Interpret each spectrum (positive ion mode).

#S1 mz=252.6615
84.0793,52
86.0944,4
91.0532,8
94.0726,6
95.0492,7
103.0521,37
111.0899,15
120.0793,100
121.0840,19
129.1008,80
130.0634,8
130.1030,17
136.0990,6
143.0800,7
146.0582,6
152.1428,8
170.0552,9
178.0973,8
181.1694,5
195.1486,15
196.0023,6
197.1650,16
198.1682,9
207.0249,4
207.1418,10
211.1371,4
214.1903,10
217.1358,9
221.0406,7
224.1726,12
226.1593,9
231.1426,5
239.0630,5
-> No confident match or formula. It comes off at 3.5 min.

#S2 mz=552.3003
86.0963,18 [C5H12N+]
120.0787,13
129.1012,13 [C6H13N2O+]
147.1131,16
166.0850,19 [C9H12NO2+]
187.1104,11 [C13H15O+]
201.1216,28 [C9H17N2O3+]
205.0978,7
213.1247,10
215.1377,10 [C10H19N2O3+]
218.1540,11
229.1164,14 [C10H17N2O4+]
229.1540,25 [C11H21N2O3+]
230.1569,13
235.1156,9 [C10H19O6+]
249.1187,8
249.1590,8 [C14H21N2O2+]
258.1446,100
259.1458,11
279.1711,15
295.1640,21 [C15H23N2O4+]
297.1548,34 [C13H21N4O4+]
325.1490,45 [C14H21N4O5+]
343.2334,31
367.2185,9
371.2287,71
372.2295,9
410.2355,11 [C19H32N5O5+ loss of C7H10O3]
438.2326,25 [C20H32N5O6+ loss of C6H10O2]
440.2286,7 [C23H30N5O4+ loss of C3H12O4]
442.2639,8 [C20H36N5O6+ loss of C6H6O2]
454.2517,10 [C22H36N3O7+ loss of C4H6N2O]
463.7531,11
505.0320,10
550.7834,26
552.2927,13 [C26H42N5O8+ precursor]
-> C26H42N5O8+; most likely C26H41N5O8 as [M+H]+. No structure assigned. This scan alone may not settle the call. (p = 0.71). It comes off at 3.6 min.

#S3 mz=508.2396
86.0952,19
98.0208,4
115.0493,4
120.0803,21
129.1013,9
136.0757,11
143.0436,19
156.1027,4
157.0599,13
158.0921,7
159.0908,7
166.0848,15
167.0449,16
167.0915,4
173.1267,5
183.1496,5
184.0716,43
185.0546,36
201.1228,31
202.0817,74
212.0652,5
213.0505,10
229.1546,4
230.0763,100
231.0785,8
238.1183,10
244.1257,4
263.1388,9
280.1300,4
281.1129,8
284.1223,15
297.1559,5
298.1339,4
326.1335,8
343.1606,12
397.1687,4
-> Small ions: 159.0908 C10H11N2+, 143.0436 C5H7N2O3+, 136.0757 C8H10NO+, 120.0803 C8H10N+, 86.0952 C5H12N+. Often a marker: 120.0803 (phenylalanine immonium); isomers are possible. It comes off at 3.6 min.

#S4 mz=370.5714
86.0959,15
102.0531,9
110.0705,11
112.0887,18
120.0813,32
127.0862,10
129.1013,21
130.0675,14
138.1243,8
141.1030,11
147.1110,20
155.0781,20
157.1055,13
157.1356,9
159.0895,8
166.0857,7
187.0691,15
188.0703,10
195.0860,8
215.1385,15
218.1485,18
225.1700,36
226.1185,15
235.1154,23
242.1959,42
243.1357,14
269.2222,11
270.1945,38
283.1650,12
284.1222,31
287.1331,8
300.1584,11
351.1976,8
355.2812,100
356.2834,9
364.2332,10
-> Small ions: 147.1110 C6H15N2O2+, 127.0862 C6H11N2O+, 86.0959 C5H12N+. Often a marker: 86.0959 (leucine or isoleucine immonium); isomers are possible. It comes off at 3.6 min.

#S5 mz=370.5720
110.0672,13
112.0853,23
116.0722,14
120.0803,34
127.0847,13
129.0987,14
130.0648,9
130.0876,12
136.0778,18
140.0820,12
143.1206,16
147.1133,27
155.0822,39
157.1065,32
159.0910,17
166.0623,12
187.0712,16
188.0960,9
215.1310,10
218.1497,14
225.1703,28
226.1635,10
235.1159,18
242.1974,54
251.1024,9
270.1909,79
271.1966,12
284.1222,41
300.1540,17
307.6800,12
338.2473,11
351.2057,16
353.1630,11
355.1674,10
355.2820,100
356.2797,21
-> Small ions: 157.1065 C6H13N4O+, 130.0648 C9H8N+, 120.0803 C8H10N+, 112.0853 C5H10N3+. Often a marker: 120.0803 (phenylalanine immonium); isomers are possible. It comes off at 3.6 min.

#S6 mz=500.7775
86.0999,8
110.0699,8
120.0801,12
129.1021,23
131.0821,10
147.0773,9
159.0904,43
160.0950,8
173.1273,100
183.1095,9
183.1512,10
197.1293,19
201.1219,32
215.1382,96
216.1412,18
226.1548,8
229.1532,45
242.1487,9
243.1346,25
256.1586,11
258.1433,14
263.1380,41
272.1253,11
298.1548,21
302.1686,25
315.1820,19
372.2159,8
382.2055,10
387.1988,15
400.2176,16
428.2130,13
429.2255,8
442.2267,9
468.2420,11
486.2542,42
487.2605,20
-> Small ions: 159.0904 C10H11N2+, 129.1021 C6H13N2O+, 120.0801 C8H10N+, 110.0699 C5H8N3+. Often a marker: 159.0904 (tryptophan immonium); isomers are possible. It comes off at 3.6 min.

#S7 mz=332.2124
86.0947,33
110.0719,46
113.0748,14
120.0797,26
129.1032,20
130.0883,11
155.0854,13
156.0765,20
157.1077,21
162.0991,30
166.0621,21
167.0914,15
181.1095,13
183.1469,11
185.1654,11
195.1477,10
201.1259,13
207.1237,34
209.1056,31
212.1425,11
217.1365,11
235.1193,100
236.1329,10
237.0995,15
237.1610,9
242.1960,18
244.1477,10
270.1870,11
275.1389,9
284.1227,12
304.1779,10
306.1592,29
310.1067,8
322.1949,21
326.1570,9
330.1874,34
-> Small ions: 155.0854 C12H11+, 120.0797 C8H10N+. Often a marker: 120.0797 (phenylalanine immonium); isomers are possible. It comes off at 3.6 min.

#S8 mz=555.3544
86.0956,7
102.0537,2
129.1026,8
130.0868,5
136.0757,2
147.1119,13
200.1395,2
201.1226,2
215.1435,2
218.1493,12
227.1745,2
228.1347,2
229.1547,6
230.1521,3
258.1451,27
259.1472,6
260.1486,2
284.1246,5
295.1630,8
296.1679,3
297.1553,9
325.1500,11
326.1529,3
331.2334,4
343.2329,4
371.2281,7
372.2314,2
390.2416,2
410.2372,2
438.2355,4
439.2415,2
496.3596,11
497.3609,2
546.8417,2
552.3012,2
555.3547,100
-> Small ions: 136.0757 C8H10NO+, 102.0537 C4H8NO2+, 86.0956 C5H12N+. Often a marker: 86.0956 (leucine or isoleucine immonium); isomers are possible. It comes off at 3.6 min.

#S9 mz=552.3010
86.0958,40 [C5H12N+]
120.0819,7
129.1006,18 [C6H13N2O+]
130.0854,10 [C6H12NO2+]
136.0740,8 [C8H10NO+]
145.0602,6 [C5H9N2O3+]
147.1116,23 [C6H15N2O2+]
155.0814,9 [C7H11N2O2+]
159.0883,5
166.0853,6 [C9H12NO2+]
182.0814,7
199.1797,18 [C11H23N2O+]
200.1389,5 [C9H18N3O2+]
201.1205,16
211.1420,5 [C11H19N2O2+]
213.1221,9 [C10H17N2O3+]
215.1378,8 [C10H19N2O3+]
218.1477,15 [C9H20N3O3+]
225.1688,6 [C11H21N4O+]
229.1515,5
230.1487,19 [C10H20N3O3+]
253.1633,5
258.1436,100 [C11H20N3O4+]
259.1480,8
284.1247,9
295.1640,16 [C15H23N2O4+]
297.1566,30
325.1492,12 [C14H21N4O5+]
331.2326,5 [C15H31N4O4+]
343.2328,8 [C16H31N4O4+]
355.2798,6
371.2289,8
383.2772,8
468.3651,17
496.3599,26
497.3592,5
-> Tentative composition C26H42N5O8+. (p = 0.56). It comes off at 3.6 min.

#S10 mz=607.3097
120.0794,82 [C8H10N+]
136.0772,17
157.1326,69 [C8H17N2O+]
166.0857,17 [C9H12NO2+]
177.1019,100 [C10H13N2O+]
185.1259,78
201.0867,73
201.1189,20
205.0966,54 [C11H13N2O2+]
215.1385,14 [C10H19N2O3+]
219.0953,20 [C8H15N2O5+]
228.0936,14
230.0750,13 [C8H12N3O5+]
231.1107,13 [C13H15N2O2+]
242.1492,92 [C11H20N3O3+]
243.1461,14
249.1238,35 [C16H15N3+•]
259.1008,13
277.1169,39
279.1696,16 [C15H23N2O3+]
302.1542,17 [C9H24N3O8+]
312.1292,13 [C12H18N5O5+]
329.1441,31 [C13H21N4O6+]
330.1429,25 [C17H20N3O4+]
331.1251,13
334.1398,36
361.2200,38
362.2210,15
389.2171,23
423.1922,13 [C15H29N5O9+•]
432.1853,17 [C20H26N5O6+ loss of C8H17NO3]
449.2068,17 [C26H29N2O5+ loss of C2H14N4O4]
477.2141,16
518.2609,21
546.2498,17 [C26H36N5O8+ loss of C2H7NO]
607.3049,18 [C28H43N6O9+ precursor]
-> C28H43N6O9+; most likely C28H42N6O9 as [M+H]+. No structure assigned. (p = 0.77). It comes off at 3.6 min.
Structure candidates for C28H42N6O9 [M+H]+, most likely first: 0.11 CC(C)CC(NC(=O)C(C)N)C(=O)NCC(=O)NC(Cc1ccccc1)C(=O)NC(CCC(=O)O)C(=O)NC(C)C(=O)O (in silico); 0.89 none of these

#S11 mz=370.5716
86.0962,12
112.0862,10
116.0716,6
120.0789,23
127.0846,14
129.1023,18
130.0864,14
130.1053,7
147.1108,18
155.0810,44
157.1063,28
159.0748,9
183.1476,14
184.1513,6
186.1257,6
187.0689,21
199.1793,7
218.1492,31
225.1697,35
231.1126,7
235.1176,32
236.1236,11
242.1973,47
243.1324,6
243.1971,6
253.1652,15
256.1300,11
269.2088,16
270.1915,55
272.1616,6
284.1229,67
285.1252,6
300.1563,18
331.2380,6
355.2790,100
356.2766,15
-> Small ions: 159.0748 C6H11N2O3+, 147.1108 C6H15N2O2+, 130.0864 C6H12NO2+, 129.1023 C6H13N2O+, 86.0962 C5H12N+. It comes off at 3.7 min.

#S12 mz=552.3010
86.0959,36 [C5H12N+]
120.0783,14
129.1010,17 [C6H13N2O+]
130.0866,12
136.0760,15
143.1160,8
145.0602,17 [C5H9N2O3+]
147.1124,22 [C6H15N2O2+]
155.0796,17 [C7H11N2O2+]
166.0817,8 [C4H12N3O4+]
182.0797,11 [C9H12NO3+]
199.1773,11
201.1228,51 [C9H17N2O3+]
212.1001,8
215.1373,32 [C10H19N2O3+]
218.1488,27 [C9H20N3O3+]
225.1727,9
229.1159,14 [C10H17N2O4+]
229.1538,11 [C11H21N2O3+]
230.1485,20 [C10H20N3O3+]
253.1643,12
258.1438,100 [C11H20N3O4+]
259.1483,11
284.1237,22
295.1646,34 [C15H23N2O4+]
297.1529,28
306.1422,18 [C15H20N3O4+]
325.1470,14 [C14H21N4O5+]
355.2795,9
366.2465,14
371.2265,9 [C17H31N4O5+ loss of C9H11NO3]
383.2744,16
468.3597,16
479.3333,10
496.3553,31
497.3537,11
-> Tentative composition C26H42N5O8+. (p = 0.56). It comes off at 3.7 min.

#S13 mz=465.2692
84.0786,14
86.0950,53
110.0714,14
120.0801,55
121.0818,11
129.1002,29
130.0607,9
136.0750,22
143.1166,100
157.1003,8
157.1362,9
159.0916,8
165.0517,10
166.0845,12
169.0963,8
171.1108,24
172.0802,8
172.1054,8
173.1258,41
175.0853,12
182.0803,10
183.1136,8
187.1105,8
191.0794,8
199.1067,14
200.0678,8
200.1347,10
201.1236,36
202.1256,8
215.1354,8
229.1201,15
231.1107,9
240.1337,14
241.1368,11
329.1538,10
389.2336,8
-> Small ions: 157.1003 C12H13+, 136.0750 C8H10NO+, 120.0801 C8H10N+, 86.0950 C5H12N+. Often a marker: 136.0750 (tyrosine immonium), 120.0801 (phenylalanine immonium), 86.0950 (leucine or isoleucine immonium); isomers are possible. It comes off at 3.7 min.

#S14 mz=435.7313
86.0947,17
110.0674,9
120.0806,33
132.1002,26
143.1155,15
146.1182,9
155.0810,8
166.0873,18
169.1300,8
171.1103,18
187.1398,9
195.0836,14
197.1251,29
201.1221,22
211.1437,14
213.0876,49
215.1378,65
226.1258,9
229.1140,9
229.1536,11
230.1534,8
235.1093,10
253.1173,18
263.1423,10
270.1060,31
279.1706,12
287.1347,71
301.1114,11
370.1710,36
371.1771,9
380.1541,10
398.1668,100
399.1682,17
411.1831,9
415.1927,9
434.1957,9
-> Small ions: 120.0806 C8H10N+. Often a marker: 120.0806 (phenylalanine immonium); isomers are possible. It comes off at 3.7 min.

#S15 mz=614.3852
129.1029,19
131.1191,14
155.0801,19 [C7H11N2O2+]
157.1311,36
159.0930,12
172.1087,17
185.1256,23
200.1011,37 [C8H14N3O3+]
201.1176,12
211.1445,13
215.1386,21 [C10H19N2O3+]
225.1242,15 [C14H15N3+•]
229.1198,13 [C15H17O2+]
242.1473,29 [C11H20N3O3+]
243.1318,13 [C11H19N2O4+]
263.1455,10
270.1421,10 [C12H20N3O4+]
280.1664,10
282.1465,13 [C18H20NO2+]
284.1216,16 [C12H18N3O5+]
299.1690,22
313.1858,100 [C14H25N4O4+]
314.1875,18
341.1764,15 [C10H25N6O7+]
353.1778,12
355.2323,10
356.2217,14 [C11H30N7O6+]
370.2020,11 [C11H28N7O7+]
384.2203,83 [C17H30N5O5+]
385.2213,11
397.2029,11
412.2522,13 [C19H34N5O5+]
430.2586,12
455.3010,13 [C26H39N4O3+ loss of C2H13N3O5]
483.2899,27
500.2752,10
-> Tentatively CCC(C)C(NC(=O)C(NC(=O)C(C)NC(=O)C(C)N)C(C)C)C(=O)NC(CCC(N)=O)C(=O)NC(CC(C)C)C(=O)O or a related isomer (C28H51N7O8, [M+H]+). Likely class: Carboxylic acids and derivatives. (p = 0.51). It comes off at 3.7 min.

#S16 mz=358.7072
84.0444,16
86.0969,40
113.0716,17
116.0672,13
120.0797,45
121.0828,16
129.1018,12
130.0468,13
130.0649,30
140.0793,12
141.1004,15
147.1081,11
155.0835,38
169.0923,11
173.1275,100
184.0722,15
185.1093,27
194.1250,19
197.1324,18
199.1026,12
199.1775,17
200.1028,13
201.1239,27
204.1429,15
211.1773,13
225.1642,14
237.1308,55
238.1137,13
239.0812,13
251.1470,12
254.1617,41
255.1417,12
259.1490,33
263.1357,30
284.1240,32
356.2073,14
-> Small ions: 130.0649 C9H8N+, 129.1018 C6H13N2O+, 120.0797 C8H10N+, 84.0444 C4H6NO+. Often a marker: 130.0649 (indole methylene), 120.0797 (phenylalanine immonium), 84.0444 (glutamate or glutamine fragment); isomers are possible. It comes off at 3.7 min.

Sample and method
Source: Homo sapiens
Acquired on: maXis
Material: sputum
Method: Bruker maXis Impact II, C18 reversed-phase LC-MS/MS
Clinical group: cystic fibrosis
Extract: ethyl acetate and methanol
Dataset: Longitudinal CF Sputum Samples
Keywords: Cystic Fibrosis
